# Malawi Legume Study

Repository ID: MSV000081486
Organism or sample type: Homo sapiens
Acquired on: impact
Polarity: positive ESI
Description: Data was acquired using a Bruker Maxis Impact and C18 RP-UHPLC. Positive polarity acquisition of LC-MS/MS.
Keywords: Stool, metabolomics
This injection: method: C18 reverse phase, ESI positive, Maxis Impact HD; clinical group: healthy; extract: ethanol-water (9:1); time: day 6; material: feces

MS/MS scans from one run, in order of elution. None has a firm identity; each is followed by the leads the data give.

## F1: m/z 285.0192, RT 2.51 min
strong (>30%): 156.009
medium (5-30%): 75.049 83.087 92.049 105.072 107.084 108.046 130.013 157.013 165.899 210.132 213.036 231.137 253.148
[M+H]+ of C10H9ClN4O2S; best candidate, uncertain: Sulfachloropyridazine, Nc1ccc(S(=O)(=O)Nc2ccc(Cl)nn2)cc1. Estimated probability 0.58.
Possible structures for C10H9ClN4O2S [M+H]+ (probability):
  0.58 Sulfachloropyridazine, Nc1ccc(S(=O)(=O)Nc2ccc(Cl)nn2)cc1
  0.27 Sulfaclozine, Nc1ccc(S(=O)(=O)Nc2cncc(Cl)n2)cc1
  0.04 sulfachlorpyrazine, Nc1ccc(S(=O)(=O)Nc2cnc(Cl)cn2)cc1
  0.11 not listed

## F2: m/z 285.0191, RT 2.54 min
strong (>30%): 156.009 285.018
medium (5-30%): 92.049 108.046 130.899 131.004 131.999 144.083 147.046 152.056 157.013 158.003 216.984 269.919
[M+H]+ of C10H9ClN4O2S; best candidate, uncertain: Sulfachloropyridazine, Nc1ccc(S(=O)(=O)Nc2ccc(Cl)nn2)cc1. Estimated probability 0.58.
Possible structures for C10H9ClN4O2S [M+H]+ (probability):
  0.58 Sulfachloropyridazine, Nc1ccc(S(=O)(=O)Nc2ccc(Cl)nn2)cc1
  0.34 Sulfaclozine, Nc1ccc(S(=O)(=O)Nc2cncc(Cl)n2)cc1
  0.08 not listed

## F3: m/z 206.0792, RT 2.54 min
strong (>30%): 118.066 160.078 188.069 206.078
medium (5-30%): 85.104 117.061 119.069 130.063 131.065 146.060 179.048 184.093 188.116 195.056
Mass differences fit H2O to 188.069, C2H4O2 to 146.060. Formula: undetermined. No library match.

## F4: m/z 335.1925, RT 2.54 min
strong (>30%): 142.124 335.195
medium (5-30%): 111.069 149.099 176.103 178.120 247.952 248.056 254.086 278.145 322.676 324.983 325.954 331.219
C18H27N2O4+; most likely C18H26N2O4 as [M+H]+. No structure assigned. This scan alone may not settle the call. Estimated probability 0.75.

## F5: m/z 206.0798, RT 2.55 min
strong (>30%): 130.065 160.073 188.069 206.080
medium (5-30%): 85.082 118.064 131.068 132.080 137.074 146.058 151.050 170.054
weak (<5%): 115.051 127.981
Mass differences fit H2O to 188.069, C2H4O2 to 146.058, C2H2O3 to 132.080. [M+H]+ of C11H11NO3; best candidate, uncertain: Indolelactic acid, O=C(O)C(O)Cc1c[nH]c2ccccc12. Class: Indoles and derivatives. Estimated probability 0.63.
Possible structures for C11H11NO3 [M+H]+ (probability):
  0.63 Indolelactic acid, O=C(O)C(O)Cc1c[nH]c2ccccc12
  0.10 2-hydroxy-3-(1H-indol-7-yl)propanoic acid, O=C(O)C(O)Cc1cccc2cc[nH]c12
  0.27 not listed

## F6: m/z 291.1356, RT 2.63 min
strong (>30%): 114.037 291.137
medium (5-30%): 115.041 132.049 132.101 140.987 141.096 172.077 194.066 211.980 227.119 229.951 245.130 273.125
Mass differences fit H2O to 273.125, CH2O2 to 245.130, CH2O2 + H2O to 227.119. Candidate ion formulas, none certain: C12H23N2O4S+, score 0.34. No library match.

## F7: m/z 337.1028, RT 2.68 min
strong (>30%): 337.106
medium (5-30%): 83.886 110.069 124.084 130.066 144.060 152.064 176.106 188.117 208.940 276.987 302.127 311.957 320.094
Composition C18H18NaO5+; not identified further. This ion alone may not settle the call.

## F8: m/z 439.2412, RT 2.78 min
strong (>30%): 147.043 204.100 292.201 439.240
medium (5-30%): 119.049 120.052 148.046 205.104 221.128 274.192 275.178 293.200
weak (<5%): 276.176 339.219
Candidate ion formulas, none certain: C22H35N2O7+, score 0.26. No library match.

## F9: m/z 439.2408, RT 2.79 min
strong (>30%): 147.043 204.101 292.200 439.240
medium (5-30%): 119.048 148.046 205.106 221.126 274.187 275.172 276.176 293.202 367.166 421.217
Candidate ion formulas, none certain: C22H35N2O7+, score 0.23. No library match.

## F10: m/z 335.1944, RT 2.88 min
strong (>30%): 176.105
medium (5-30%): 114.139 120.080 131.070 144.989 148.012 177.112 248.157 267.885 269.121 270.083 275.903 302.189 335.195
C18H27N2O4+; most likely C18H26N2O4 as [M+H]+. No structure assigned. This scan alone may not settle the call. Estimated probability 0.74.

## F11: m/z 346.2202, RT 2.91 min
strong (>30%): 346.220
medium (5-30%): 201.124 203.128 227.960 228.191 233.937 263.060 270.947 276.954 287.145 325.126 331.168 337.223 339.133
Mass differences fit C3H9N to 287.145. Ion formula probably C17H32NO6+. This scan alone may not settle the call.

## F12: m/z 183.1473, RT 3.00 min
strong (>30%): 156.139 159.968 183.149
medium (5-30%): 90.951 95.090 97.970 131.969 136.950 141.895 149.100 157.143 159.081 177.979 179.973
C10H19N2O+; most likely C10H18N2O as [M+H]+. No structure assigned. This scan alone may not settle the call. Estimated probability 0.85.

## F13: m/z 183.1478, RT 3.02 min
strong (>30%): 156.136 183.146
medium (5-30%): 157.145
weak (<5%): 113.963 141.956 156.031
Mass differences fit HCN to 156.136. C10H19N2O+; most likely C10H18N2O as [M+H]+. No structure assigned. This scan alone may not settle the call. Estimated probability 0.82.

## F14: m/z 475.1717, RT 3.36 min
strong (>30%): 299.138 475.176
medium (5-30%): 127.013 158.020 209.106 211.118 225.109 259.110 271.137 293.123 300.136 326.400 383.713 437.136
Mass differences fit C6H8O6 to 299.138. Formula: undetermined. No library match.

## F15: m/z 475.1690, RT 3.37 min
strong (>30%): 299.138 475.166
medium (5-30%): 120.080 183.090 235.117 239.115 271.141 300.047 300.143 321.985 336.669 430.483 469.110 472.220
Mass differences fit C6H8O6 to 299.138. Formula: undetermined. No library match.

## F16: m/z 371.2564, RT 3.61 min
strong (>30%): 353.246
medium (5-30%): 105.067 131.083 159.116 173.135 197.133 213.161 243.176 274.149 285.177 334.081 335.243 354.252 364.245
Mass differences fit H2O to 353.246. Formula: undetermined. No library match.

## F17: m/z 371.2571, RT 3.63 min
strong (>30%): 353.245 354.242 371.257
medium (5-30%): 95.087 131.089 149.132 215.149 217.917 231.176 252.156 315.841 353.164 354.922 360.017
Mass differences fit H2O to 353.245. Ion formula probably C24H35O3+. Much of the strong signal is not assigned to this ion.

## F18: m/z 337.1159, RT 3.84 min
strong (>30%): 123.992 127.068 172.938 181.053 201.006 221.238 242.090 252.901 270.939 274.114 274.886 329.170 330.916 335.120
Ion formula probably C17H18N2NaO4+. This ion alone may not settle the call.

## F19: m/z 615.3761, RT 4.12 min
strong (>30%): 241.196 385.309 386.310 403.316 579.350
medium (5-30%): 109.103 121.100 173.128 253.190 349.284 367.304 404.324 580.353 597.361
Composition C32H55O11+; not identified further. This scan alone may not settle the call.

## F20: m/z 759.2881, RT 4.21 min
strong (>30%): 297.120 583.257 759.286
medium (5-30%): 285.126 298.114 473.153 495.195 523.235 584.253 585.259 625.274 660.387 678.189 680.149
Mass differences fit C6H8O6 to 583.257. C39H43N4O12+; most likely C39H42N4O12 as [M+H]+. No structure assigned. This scan alone may not settle the call. Estimated probability 0.71.

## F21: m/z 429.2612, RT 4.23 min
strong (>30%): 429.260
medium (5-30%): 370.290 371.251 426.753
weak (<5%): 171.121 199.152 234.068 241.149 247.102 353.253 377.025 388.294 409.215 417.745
Ion formula probably C24H38NaO5+. This scan alone may not settle the call.

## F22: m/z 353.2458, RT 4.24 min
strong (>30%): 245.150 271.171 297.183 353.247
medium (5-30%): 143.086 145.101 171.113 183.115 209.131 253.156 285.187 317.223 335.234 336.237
Mass differences fit H2O to 335.234, 2 H2O to 317.223, C4H8 to 297.183, C5H8 to 285.187. Ion formula probably C24H33O2+. Possibly formed in the source. Estimated probability 0.54.

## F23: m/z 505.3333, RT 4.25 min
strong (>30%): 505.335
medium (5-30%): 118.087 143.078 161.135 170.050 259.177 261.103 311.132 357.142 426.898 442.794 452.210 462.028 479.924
Ion formula probably C24H50NaO9+. This ion alone may not settle the call.

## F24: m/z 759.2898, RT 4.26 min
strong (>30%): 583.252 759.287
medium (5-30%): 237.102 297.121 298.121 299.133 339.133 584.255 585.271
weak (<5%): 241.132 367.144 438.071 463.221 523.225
C39H43N4O12+; most likely C39H42N4O12 as [M+H]+. No structure assigned. Class: Tetrapyrroles and derivatives. This scan alone may not settle the call. Estimated probability 0.76.

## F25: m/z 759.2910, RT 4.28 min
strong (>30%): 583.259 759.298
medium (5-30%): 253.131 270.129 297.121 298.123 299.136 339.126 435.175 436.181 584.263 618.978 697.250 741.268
Mass differences fit C6H8O6 to 583.259. Candidate ion formulas, none certain: C37H47N2O15+, score 0.12. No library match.

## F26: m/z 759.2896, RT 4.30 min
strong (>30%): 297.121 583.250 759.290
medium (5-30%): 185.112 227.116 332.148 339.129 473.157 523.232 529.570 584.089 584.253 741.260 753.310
Ion formula probably C39H43N4O12+. This scan alone may not settle the call. Estimated probability 0.79.

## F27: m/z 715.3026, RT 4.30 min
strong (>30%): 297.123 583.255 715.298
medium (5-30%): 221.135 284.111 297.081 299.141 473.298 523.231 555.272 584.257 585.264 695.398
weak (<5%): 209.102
C38H43N4O10+; most likely C38H42N4O10 as [M+H]+. No structure assigned. Class: Tetrapyrroles and derivatives. This scan alone may not settle the call. Estimated probability 0.89.

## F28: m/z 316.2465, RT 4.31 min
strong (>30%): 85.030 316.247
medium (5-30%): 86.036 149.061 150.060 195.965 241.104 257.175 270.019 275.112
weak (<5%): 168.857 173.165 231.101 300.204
Mass differences fit C3H9N to 257.175. Composition C17H34NO4+; not identified further. This scan alone may not settle the call.

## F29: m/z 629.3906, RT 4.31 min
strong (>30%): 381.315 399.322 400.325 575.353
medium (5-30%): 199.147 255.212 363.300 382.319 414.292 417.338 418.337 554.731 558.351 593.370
Mass differences fit 2 H2O to 593.370. Ion formula probably C33H57O11+. This scan alone may not settle the call.
